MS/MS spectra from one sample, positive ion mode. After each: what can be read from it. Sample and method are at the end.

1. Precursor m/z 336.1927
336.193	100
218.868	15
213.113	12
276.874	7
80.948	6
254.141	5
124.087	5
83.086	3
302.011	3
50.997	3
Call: Formula: undetermined. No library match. Retention 360 s.

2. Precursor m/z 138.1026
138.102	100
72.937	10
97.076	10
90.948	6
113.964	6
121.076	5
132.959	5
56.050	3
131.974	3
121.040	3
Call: The ion is C7H12N3+. Retention 348 s.

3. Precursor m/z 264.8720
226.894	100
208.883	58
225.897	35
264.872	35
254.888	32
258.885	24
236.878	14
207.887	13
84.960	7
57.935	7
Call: Reads as inorganic or metal-containing ion. Retention 366 s.

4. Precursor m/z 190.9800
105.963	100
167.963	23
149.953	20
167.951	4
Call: Reads as inorganic or metal-containing ion. Retention 367 s.

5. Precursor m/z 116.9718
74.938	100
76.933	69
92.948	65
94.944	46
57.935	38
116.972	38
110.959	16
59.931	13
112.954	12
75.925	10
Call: Reads as inorganic or metal-containing ion. Retention 360 s.

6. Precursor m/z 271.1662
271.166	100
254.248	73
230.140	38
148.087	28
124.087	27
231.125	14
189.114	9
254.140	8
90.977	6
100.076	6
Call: Tentative composition C14H19N6+. This ion alone may not settle the call. Retention 355 s.
Peak formulas, by exact mass: 124.087 = C6H10N3+ (C8H9N3 lost) | 148.087 = C8H10N3+ (C6H9N3 lost) | 189.114 = C10H13N4+ (C4H6N2 lost) | 230.140 = C12H16N5+ (C2H3N lost) | 254.140 = C14H16N5+ (NH3 lost) | 271.166 = precursor

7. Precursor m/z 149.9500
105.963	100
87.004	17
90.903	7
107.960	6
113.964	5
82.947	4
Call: Reads as inorganic or metal-containing ion. Retention 367 s.

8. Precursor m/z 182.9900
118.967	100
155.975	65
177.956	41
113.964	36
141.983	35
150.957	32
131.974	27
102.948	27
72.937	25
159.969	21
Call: Reads as inorganic or metal-containing ion. Retention 356 s.

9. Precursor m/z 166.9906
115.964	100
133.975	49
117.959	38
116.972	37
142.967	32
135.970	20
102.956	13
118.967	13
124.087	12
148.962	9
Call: Reads as inorganic or metal-containing ion. Retention 361 s.

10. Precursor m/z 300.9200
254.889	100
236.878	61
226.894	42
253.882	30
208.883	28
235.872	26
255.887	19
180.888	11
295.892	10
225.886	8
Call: Reads as inorganic or metal-containing ion. Retention 368 s.

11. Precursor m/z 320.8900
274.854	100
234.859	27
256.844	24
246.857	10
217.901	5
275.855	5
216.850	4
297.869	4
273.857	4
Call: Reads as inorganic or metal-containing ion. Retention 361 s.

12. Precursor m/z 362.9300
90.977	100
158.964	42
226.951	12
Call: Likely salt cluster ion: C2H9O10SNa6+. Retention 350 s.

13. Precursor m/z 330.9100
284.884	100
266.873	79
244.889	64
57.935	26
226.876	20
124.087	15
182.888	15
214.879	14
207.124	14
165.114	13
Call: Reads as inorganic or metal-containing ion. Retention 362 s.

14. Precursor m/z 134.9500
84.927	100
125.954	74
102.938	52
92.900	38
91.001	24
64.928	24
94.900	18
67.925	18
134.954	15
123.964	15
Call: Reads as inorganic or metal-containing ion. Retention 368 s.

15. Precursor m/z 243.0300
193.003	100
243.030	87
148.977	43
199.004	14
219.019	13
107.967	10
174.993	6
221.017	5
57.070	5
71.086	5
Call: Formula: undetermined. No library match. Retention 351 s.

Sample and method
Acquired on: Q Exactive
Study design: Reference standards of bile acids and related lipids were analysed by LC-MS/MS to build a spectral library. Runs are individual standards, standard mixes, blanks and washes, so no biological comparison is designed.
Run type: blank
Method: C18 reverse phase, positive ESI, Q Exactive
Study: ONR Primary Bile acids
